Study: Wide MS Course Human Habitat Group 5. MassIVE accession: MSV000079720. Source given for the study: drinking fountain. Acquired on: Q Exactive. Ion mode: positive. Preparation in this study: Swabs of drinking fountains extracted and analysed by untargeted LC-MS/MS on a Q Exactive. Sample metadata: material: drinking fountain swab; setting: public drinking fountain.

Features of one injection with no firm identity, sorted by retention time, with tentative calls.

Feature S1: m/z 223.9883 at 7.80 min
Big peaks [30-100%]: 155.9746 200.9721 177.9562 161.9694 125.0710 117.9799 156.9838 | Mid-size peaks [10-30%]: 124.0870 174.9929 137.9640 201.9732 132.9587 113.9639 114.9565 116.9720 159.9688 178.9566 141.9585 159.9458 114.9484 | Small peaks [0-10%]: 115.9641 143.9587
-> Reads as inorganic or metal-containing ion. Estimated probability 0.80.

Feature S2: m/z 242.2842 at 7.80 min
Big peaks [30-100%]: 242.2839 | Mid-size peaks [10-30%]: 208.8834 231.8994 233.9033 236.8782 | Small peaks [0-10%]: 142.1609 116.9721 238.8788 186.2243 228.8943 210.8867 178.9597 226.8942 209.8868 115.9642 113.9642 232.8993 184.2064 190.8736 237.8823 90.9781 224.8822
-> Tentative composition C16H36N+. This scan alone may not settle the call.

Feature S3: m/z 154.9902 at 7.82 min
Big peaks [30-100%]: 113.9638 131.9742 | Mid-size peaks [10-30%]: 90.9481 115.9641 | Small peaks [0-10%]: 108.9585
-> Reads as inorganic or metal-containing ion. Estimated probability 0.80.
